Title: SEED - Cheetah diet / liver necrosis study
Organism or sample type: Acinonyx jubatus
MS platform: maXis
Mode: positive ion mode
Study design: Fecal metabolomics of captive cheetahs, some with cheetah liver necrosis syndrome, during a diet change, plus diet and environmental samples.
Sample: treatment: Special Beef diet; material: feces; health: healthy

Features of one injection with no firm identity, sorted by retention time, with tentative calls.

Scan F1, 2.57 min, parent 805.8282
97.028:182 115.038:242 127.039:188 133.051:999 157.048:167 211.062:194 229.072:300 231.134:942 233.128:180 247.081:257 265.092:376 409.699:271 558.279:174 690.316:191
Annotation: By mass alone: 127.039 C6H7O3+. No confident formula. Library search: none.

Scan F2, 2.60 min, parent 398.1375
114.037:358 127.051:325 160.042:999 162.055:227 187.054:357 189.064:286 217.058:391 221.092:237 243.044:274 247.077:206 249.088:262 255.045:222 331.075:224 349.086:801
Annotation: Ion formula probably C17H24N3O6S+. Confidence 0.70.
Fragment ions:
m/z 114.037 C5H8NS+
m/z 127.051 C5H7N2O2+
m/z 160.042 C6H10NO2S+
m/z 162.055 C9H8NO2+
m/z 217.058 C8H11NO6+•
m/z 221.092 C11H13N2O3+ (loss of C6H11NO3S)
m/z 243.044 C9H11N2O4S+ (loss of C8H13NO2)
m/z 247.077 C9H15N2O4S+ (loss of C8H9NO2)
m/z 249.088 C12H13N2O4+ (loss of C5H11NO2S)
m/z 255.045 C10H11N2O4S+ (loss of C7H13NO2)
m/z 331.075 C16H15N2O4S+ (loss of CH9NO2)
m/z 349.086 C16H17N2O5S+ (loss of CH7NO)
Chance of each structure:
COC(=O)C(NC(=O)C(N)c1ccc(O)cc1)C1NC(C(=O)O)C(C)(C)S1 as [M+H]+ 0.30
COC1(NC(=O)Cc2ccccc2O)C(=O)N2C(C(=O)O)C(C)(C)SC21 as [M+NH4]+ 0.07
COC1(NC(=O)Cc2cccc(O)c2)C(=O)N2C(C(=O)O)C(C)(C)SC21 as [M+NH4]+ 0.03
COC1(NC(=O)COc2ccccc2)C(=O)N2C(C(=O)O)C(C)(C)SC21 as [M+NH4]+ 0.03
something else 0.57

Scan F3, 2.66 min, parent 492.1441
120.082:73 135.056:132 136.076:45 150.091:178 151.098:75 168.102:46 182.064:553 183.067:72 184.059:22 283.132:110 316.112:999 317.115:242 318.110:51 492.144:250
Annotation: Ion formula probably C22H26N3O8S+. Confidence 0.70.
Fragment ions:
m/z 120.082 C8H10N+
m/z 135.056 C7H7N2O+
m/z 136.076 C8H10NO+
m/z 150.091 C9H12NO+
m/z 151.098 C6H15O4+
m/z 168.102 C9H14NO2+
m/z 182.064 C9H12NOS+
m/z 316.112 C16H18N3O2S+ (loss of C6H8O6)
m/z 318.110 C15H16N3O5+ (loss of C7H10O3S)
m/z 492.144 C22H26N3O8S+ precursor
Chance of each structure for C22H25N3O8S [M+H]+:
COc1c(C)cnc(CSc2nc3ccc(OC4OC(C(=O)O)C(O)C(O)C4O)cc3[nH]2)c1C (in silico) 0.17
something else 0.83

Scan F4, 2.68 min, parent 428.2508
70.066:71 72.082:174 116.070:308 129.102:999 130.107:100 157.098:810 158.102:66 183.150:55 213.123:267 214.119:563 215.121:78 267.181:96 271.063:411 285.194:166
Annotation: Tentatively CC(C)C(NC(=O)CN)C(=O)NCC(=O)NC(C(=O)N1CCCC1C(=O)O)C(C)C or a related isomer (C19H33N5O6, [M+H]+). Likely class: Polypeptides. Confidence 0.60.
Fragment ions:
m/z 70.066 C4H8N+
m/z 72.082 C4H10N+
m/z 116.070 C5H10NO2+
m/z 129.102 C6H13N2O+
m/z 157.098 C7H13N2O2+
m/z 183.150 C10H19N2O+
m/z 214.119 C9H16N3O3+
m/z 267.181 C12H27O6+ (loss of C7H7N5)
m/z 285.194 C13H25N4O3+ (loss of C6H9NO3)
Chance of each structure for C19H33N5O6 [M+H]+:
CC(C)C(NC(=O)CN)C(=O)NCC(=O)NC(C(=O)N1CCCC1C(=O)O)C(C)C 0.60
something else 0.40

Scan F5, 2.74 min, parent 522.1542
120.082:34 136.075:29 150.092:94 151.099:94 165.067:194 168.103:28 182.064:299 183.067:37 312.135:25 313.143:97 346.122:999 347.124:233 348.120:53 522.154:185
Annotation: C23H28N3O9S+; most likely C23H27N3O9S as [M+H]+. No structure assigned. Likely class: Organooxygen compounds. Confidence 0.77.
Fragment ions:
m/z 150.092 C9H12NO+
m/z 165.067 C8H9N2O2+
m/z 182.064 C9H12NOS+
m/z 346.122 C17H20N3O3S+ (loss of C6H8O6)
m/z 348.120 C16H18N3O6+ (loss of C7H10O3S)
m/z 522.154 C23H28N3O9S+ precursor

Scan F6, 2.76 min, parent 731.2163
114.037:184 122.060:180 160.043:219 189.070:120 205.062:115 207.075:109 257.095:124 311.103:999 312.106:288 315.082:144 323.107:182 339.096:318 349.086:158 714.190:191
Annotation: C32H39N6O10S2+; most likely C32H38N6O10S2 as [M+H]+. No structure assigned. Likely class: Peptidomimetics. Confidence 0.89.
Fragment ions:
m/z 114.037 C5H8NS+
m/z 122.060 C7H8NO+
m/z 160.043 C6H10NO2S+
m/z 714.190 C32H36N5O10S2+ (loss of NH3)
Chance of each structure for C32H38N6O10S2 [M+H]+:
CC1(C)SC(C(NC(=O)C(N)c2ccc(O)cc2)C(=O)NC(C(=O)NC2C(=O)N3C2SC(C)(C)C3C(=O)O)c2ccc(O)cc2)NC1C(=O)O 0.44
something else 0.56

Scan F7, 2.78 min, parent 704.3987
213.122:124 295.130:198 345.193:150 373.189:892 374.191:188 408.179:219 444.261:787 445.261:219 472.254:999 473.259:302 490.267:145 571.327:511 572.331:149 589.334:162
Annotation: Ranked ion formulas (unconfirmed): C36H59NNaO11+ 0.08. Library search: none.

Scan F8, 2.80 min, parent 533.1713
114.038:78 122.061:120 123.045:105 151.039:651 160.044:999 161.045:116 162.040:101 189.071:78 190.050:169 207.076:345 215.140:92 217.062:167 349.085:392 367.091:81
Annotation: C24H29N4O8S+; most likely C24H28N4O8S as [M+H]+. No structure assigned. Confidence 0.79.
Fragment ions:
m/z 114.038 C5H8NS+
m/z 122.061 C7H8NO+
m/z 123.045 C7H7O2+
m/z 151.039 C8H7O3+
m/z 160.044 C6H10NO2S+
m/z 162.040 C5H8NO5+
m/z 189.071 C15H9+
m/z 190.050 C10H8NO3+
m/z 207.076 C10H11N2O3+
m/z 215.140 C10H19N2O3+
m/z 217.062 C11H9N2O3+
m/z 349.085 C16H17N2O5S+ (loss of C8H12N2O3)
Chance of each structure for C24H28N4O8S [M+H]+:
CC1(C)SC(C(NC(=O)C(N)c2ccc(O)cc2)C(=O)NC(C(=O)O)c2ccc(O)cc2)NC1C(=O)O (in silico) 0.21
something else 0.79

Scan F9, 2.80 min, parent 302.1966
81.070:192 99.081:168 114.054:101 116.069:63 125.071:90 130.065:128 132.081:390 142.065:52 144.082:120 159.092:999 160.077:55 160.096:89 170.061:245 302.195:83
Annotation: Ion formula probably C15H28NO5+. This spectrum alone may not be enough to confirm it. Some main peaks are unassigned, so the spectrum may be mixed.

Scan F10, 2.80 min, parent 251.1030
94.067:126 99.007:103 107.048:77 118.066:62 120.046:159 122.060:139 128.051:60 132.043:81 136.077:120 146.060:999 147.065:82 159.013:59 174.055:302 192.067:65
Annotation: C12H15N2O4+; most likely C12H14N2O4 as [M+H]+. No structure assigned. This scan alone may not settle the call. Confidence 0.92.
Fragment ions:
m/z 118.066 C8H8N+ (loss of C4H7NO4)
m/z 122.060 C7H8NO+ (loss of C5H7NO3)
m/z 136.077 C8H10NO+ (loss of C4H5NO3)
m/z 146.060 C9H8NO+ (loss of C3H7NO3)
m/z 174.055 C10H8NO2+ (loss of C2H7NO2)
m/z 192.067 C10H10NO3+ (loss of C2H5NO)
Chance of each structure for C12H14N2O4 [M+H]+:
2-acetamido-4-(2-aminophenyl)-4-oxobutanoic acid, CC(=O)NC(CC(=O)c1ccccc1N)C(=O)O 0.16
4-(2-acetamidophenyl)-2-amino-4-oxobutanoic acid, CC(=O)Nc1ccccc1C(=O)CC(N)C(=O)O 0.03
something else 0.81

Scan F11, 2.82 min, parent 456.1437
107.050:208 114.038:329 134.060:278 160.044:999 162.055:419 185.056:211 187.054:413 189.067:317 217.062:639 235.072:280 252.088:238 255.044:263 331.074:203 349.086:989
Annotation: Ion formula probably C19H26N3O8S+. Confidence 0.65.
Fragment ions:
m/z 107.050 C7H7O+
m/z 114.038 C5H8NS+
m/z 134.060 C8H8NO+
m/z 160.044 C6H10NO2S+
m/z 162.055 C9H8NO2+
m/z 185.056 C7H9N2O4+
m/z 189.067 C10H9N2O2+
m/z 217.062 C11H9N2O3+
m/z 235.072 C11H11N2O4+
m/z 252.088 C12H14NO5+
m/z 255.044 C10H11N2O4S+
m/z 331.074 C16H15N2O4S+ (loss of C3H11NO4)
m/z 349.086 C16H17N2O5S+ (loss of C3H9NO3)

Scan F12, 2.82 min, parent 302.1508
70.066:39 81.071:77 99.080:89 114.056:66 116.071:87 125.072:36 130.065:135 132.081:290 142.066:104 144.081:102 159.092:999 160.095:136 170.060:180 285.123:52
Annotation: Likely trp-pro, NC(Cc1c[nH]c2ccccc12)C(=O)N1CCCC1C(=O)O or a close isomer (C16H19N3O3, [M+H]+). Likely class: Carboxylic acids and derivatives. Confidence 0.83.
Fragment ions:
m/z 81.071 C6H9+
m/z 99.080 C6H11O+
m/z 114.056 C5H8NO2+ (loss of C11H12N2O)
m/z 116.071 C5H10NO2+ (loss of C11H10N2O)
m/z 130.065 C9H8N+ (loss of C7H12N2O3)
m/z 132.081 C9H10N+ (loss of C7H10N2O3)
m/z 142.066 C10H8N+ (loss of C6H12N2O3)
m/z 144.081 C10H10N+ (loss of C6H10N2O3)
m/z 159.092 C10H11N2+ (loss of C6H9NO3)
m/z 170.060 C11H8NO+ (loss of C5H12N2O2)
m/z 285.123 C16H17N2O3+ (loss of NH3)
Chance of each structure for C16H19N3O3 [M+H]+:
trp-pro, NC(Cc1c[nH]c2ccccc12)C(=O)N1CCCC1C(=O)O 0.83
something else 0.17

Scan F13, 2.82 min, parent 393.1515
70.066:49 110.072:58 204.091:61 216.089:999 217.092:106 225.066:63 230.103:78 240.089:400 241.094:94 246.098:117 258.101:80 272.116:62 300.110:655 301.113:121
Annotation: [M+H]+ of C16H20N6O6; best candidate, uncertain: COC(=O)NC(C(=O)OC)C(O)Cc1c(C)nc2n(C)c3nc[nH]c3c(=O)n12. Likely class: Carboxylic acids and derivatives. Confidence 0.64.
Fragment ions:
m/z 70.066 C4H8N+
m/z 110.072 C5H8N3+
m/z 216.089 C10H10N5O+ (loss of C6H11NO5)
m/z 225.066 C13H9N2O2+ (loss of C3H12N4O4)
m/z 240.089 C12H10N5O+ (loss of C4H11NO5)
m/z 300.110 C14H14N5O3+ (loss of C2H7NO3)
Chance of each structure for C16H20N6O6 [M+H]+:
COC(=O)NC(C(=O)OC)C(O)Cc1c(C)nc2n(C)c3nc[nH]c3c(=O)n12 0.64
COC(=O)NC(CC(O)c1c(C)nc2n(C)c3nc[nH]c3c(=O)n12)C(=O)OC (in silico) 0.03
something else 0.33

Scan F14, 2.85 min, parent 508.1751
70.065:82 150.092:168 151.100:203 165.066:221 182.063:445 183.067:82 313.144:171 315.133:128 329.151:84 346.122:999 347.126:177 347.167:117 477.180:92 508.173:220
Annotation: Ion formula probably C23H30N3O8S+. Confidence 0.63.
Fragment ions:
m/z 70.065 C4H8N+
m/z 150.092 C9H12NO+
m/z 151.100 C9H13NO+•
m/z 165.066 C8H9N2O2+
m/z 315.133 C17H19N2O4+ (loss of C6H11NO4S)
m/z 329.151 C18H21N2O4+ (loss of C5H9NO4S)
m/z 346.122 C17H20N3O3S+ (loss of C6H10O5)
m/z 508.173 C23H30N3O8S+ precursor
Chance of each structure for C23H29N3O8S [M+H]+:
COc1cc2[nH]c(SCc3ncc(C)c(OC)c3C)nc2cc1OC1OC(CO)C(O)C(O)C1O (in silico) 0.11
something else 0.89

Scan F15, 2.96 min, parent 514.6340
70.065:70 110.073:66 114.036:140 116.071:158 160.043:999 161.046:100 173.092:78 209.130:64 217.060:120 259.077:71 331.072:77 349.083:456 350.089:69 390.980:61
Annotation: By mass alone: 173.092 C7H13N2O3+, 116.071 C5H10NO2+, 70.065 C4H8N+. No confident formula. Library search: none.

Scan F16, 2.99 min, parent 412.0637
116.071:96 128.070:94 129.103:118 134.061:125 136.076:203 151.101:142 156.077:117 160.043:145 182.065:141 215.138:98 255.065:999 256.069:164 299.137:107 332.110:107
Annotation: Ion formula probably C16H18N3O6S2+. This scan alone may not settle the call.

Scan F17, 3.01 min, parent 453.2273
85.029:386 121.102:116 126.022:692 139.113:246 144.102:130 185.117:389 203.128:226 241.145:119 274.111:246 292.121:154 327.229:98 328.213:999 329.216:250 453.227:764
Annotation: C19H37N2O8S+; most likely C19H36N2O8S as [M+H]+. No structure assigned. Confidence 0.88.
Fragment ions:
m/z 85.029 C4H5O2+
m/z 121.102 C9H13+
m/z 126.022 C2H8NO3S+
m/z 139.113 C9H15O+
m/z 144.102 C7H14NO2+
m/z 185.117 C10H17O3+
m/z 203.128 C10H19O4+
m/z 241.145 C13H21O4+
m/z 274.111 C12H20NO4S+ (loss of C7H17NO4)
m/z 292.121 C12H22NO5S+ (loss of C7H15NO3)
m/z 327.229 C17H31N2O4+ (loss of C2H6O4S)
m/z 328.213 C17H30NO5+ (loss of C2H7NO3S)
m/z 453.227 C19H37N2O8S+ precursor
Chance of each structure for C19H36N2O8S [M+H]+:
C[N+](C)(C)CC(CC(=O)[O-])OC(=O)CCCCCCCCC(=O)NCCS(=O)(=O)O (in silico) 0.21
something else 0.79

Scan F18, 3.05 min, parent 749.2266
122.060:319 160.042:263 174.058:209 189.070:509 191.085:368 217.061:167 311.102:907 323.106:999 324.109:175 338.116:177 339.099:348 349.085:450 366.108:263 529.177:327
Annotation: C32H41N6O11S2+; most likely C32H40N6O11S2 as [M+H]+. No structure assigned. Confidence 0.89.
Fragment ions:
m/z 122.060 C7H8NO+
m/z 191.085 C7H15N2O2S+
Chance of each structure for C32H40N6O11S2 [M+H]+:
CC1(C)SC(C(NC(=O)C(NC(=O)C(NC(=O)C(N)c2ccc(O)cc2)C2NC(C(=O)O)C(C)(C)S2)c2ccc(O)cc2)C(=O)O)NC1C(=O)O 0.35
CC1(C)SC(CNC(=O)C(NC(=O)C(NC(=O)C(NC(=O)O)c2ccc(O)cc2)C2NC(C(=O)O)C(C)(C)S2)c2ccc(O)cc2)NC1C(=O)O (in silico) 0.06
CC1(C)SC(CN(C(=O)O)C(=O)C(NC(=O)C(NC(=O)C(N)c2ccc(O)cc2)C2NC(C(=O)O)C(C)(C)S2)c2ccc(O)cc2)NC1C(=O)O (in silico) 0.03
something else 0.56

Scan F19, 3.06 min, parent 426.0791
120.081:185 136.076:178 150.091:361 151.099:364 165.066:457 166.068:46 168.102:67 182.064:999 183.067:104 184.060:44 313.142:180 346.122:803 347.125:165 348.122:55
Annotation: C17H20N3O6S2+; most likely C17H19N3O6S2 as [M+H]+. No structure assigned. Confidence 0.75.
Fragment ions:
m/z 120.081 C8H10N+
m/z 136.076 C8H10NO+
m/z 150.091 C9H12NO+
m/z 151.099 C9H13NO+•
m/z 165.066 C8H9N2O2+
m/z 168.102 C9H14NO2+
m/z 182.064 C9H12NOS+
m/z 184.060 C8H10NO4+
m/z 313.142 C17H19N3O3+•
m/z 346.122 C17H20N3O3S+ (loss of SO3)

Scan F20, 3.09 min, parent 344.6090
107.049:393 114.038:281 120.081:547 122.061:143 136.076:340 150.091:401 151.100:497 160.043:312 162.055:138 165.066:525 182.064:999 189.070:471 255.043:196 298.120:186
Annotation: By mass alone: 122.061 C7H8NO+, 120.081 C8H10N+. No confident formula. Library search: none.

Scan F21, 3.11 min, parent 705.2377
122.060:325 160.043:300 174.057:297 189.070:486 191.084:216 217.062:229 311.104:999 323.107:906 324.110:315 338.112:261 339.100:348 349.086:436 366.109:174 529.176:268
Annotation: Tentatively CC1(C)SC(CNC(=O)C(NC(=O)C(NC(=O)C(N)c2ccc(O)cc2)C2NC(C(=O)O)C(C)(C)S2)c2ccc(O)cc2)NC1C(=O)O or a related isomer (C31H40N6O9S2, [M+H]+). Confidence 0.52.
Fragment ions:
m/z 122.060 C7H8NO+
m/z 160.043 C6H10NO2S+
Chance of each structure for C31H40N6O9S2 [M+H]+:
CC1(C)SC(CNC(=O)C(NC(=O)C(NC(=O)C(N)c2ccc(O)cc2)C2NC(C(=O)O)C(C)(C)S2)c2ccc(O)cc2)NC1C(=O)O 0.39
something else 0.61

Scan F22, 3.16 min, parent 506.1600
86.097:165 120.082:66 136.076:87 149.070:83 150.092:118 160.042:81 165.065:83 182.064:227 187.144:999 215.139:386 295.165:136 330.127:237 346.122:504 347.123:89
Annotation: Ion formula probably C23H28N3O8S+. Confidence 0.55.
Fragment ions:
m/z 86.097 C5H12N+
m/z 120.082 C8H10N+
m/z 136.076 C8H10NO+
m/z 150.092 C9H12NO+
m/z 160.042 C6H10NO2S+
m/z 182.064 C9H12NOS+
m/z 187.144 C9H19N2O2+
m/z 215.139 C10H19N2O3+
m/z 295.165 C15H23N2O4+
m/z 330.127 C17H20N3O2S+ (loss of C6H8O6)
m/z 346.122 C17H20N3O3S+ (loss of C6H8O5)

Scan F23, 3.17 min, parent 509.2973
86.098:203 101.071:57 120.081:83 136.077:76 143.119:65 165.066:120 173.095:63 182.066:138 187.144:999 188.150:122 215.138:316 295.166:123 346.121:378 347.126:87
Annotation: C25H41N4O7+; most likely C25H40N4O7 as [M+H]+. No structure assigned. Likely class: Polypeptides. Confidence 0.87.
Fragment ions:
m/z 86.098 C5H12N+
m/z 101.071 C4H9N2O+
m/z 120.081 C8H10N+
m/z 136.077 C8H10NO+
m/z 143.119 C7H15N2O+
m/z 165.066 C8H9N2O2+
m/z 182.066 C5H12NO6+
m/z 187.144 C9H19N2O2+
m/z 215.138 C10H19N2O3+
m/z 295.166 C15H23N2O4+

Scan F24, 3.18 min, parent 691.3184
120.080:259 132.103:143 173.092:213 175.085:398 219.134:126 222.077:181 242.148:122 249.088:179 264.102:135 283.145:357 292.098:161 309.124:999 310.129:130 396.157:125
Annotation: Ion formula probably C33H47N4O12+. Confidence 0.71.
Fragment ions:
m/z 132.103 C6H14NO2+
m/z 173.092 C7H13N2O3+
m/z 219.134 C9H19N2O4+
m/z 222.077 C11H12NO4+
m/z 249.088 C12H13N2O4+
m/z 264.102 C17H14NO2+
m/z 283.145 C17H19N2O2+
m/z 292.098 C18H14NO3+
m/z 309.124 C18H17N2O3+
m/z 396.157 C21H22N3O5+

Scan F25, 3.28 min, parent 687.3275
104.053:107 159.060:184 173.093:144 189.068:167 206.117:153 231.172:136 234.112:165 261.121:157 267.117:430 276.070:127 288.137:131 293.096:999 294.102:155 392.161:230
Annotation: No confident formula. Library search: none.

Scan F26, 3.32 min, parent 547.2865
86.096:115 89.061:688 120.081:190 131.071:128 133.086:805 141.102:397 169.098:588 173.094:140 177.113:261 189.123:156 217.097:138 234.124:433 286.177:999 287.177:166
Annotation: C26H39N6O7+; most likely C26H38N6O7 as [M+H]+. No structure assigned. Confidence 0.85.
Fragment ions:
m/z 86.096 C5H12N+
m/z 120.081 C8H10N+
m/z 131.071 C6H11O3+
m/z 141.102 C7H13N2O+
m/z 169.098 C8H13N2O2+
m/z 189.123 C8H17N2O3+
m/z 234.124 C12H16N3O2+
m/z 286.177 C13H24N3O4+
m/z 287.177 C17H23N2O2+
Chance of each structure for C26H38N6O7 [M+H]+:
CC(NC(=O)C1CCCN1C(=O)C(Cc1ccccc1)NC(=O)C(N)CC(N)=O)C(=O)NC(C(=O)O)C(C)C (in silico) 0.17
something else 0.83

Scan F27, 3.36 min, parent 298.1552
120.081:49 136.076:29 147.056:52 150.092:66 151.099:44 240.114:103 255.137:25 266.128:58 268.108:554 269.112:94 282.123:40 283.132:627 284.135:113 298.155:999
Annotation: [M+H]+ of C17H19N3O2; best candidate, uncertain: COc1ccc2nc(Cc3ncc(C)c(OC)c3C)[nH]c2c1. Confidence 0.52.
Fragment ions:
m/z 120.081 C8H10N+ (loss of C9H10N2O2)
m/z 136.076 C8H10NO+ (loss of C9H10N2O)
m/z 147.056 C8H7N2O+ (loss of C9H13NO)
m/z 150.092 C9H12NO+ (loss of C8H8N2O)
m/z 240.114 C14H14N3O+ (loss of C3H6O)
m/z 266.128 C16H16N3O+ (loss of CH4O)
m/z 268.108 C15H14N3O2+ (loss of C2H6)
m/z 282.123 C16H16N3O2+ (loss of CH4)
m/z 283.132 C16H17N3O2+•
m/z 298.155 C17H20N3O2+ precursor
Chance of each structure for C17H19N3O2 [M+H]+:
COc1ccc2nc(Cc3ncc(C)c(OC)c3C)[nH]c2c1 0.52
C=C1C(C)=C(OC)C(C)=CN1c1nc2ccc(OC)cc2[nH]1 0.16
COc1ccc2c(c1)=NC(C)(c1ncc(C)c(OC)c1C)N=2 0.04
something else 0.28

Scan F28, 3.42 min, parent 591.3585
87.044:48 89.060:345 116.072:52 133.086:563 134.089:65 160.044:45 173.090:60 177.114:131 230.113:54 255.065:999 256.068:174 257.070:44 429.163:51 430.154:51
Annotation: Tentatively HO-PEG13-OH, OCCOCCOCCOCCOCCOCCOCCOCCOCCOCCOCCOCCOCCO or a related isomer (C26H54O14, [M+H]+). Confidence 0.61.
Fragment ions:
m/z 87.044 C4H7O2+
m/z 89.060 C4H9O2+
m/z 133.086 C6H13O3+
m/z 255.065 C15H11O4+
Chance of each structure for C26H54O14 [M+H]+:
HO-PEG13-OH, OCCOCCOCCOCCOCCOCCOCCOCCOCCOCCOCCOCCOCCO 0.35
something else 0.65

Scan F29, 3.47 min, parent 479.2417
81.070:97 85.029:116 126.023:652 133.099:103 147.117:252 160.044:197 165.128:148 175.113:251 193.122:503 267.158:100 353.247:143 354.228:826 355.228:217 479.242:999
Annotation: By mass alone: 165.128 C11H17O+, 147.117 C11H15+, 85.029 C4H5O2+, 81.070 C6H9+. No confident formula. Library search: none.
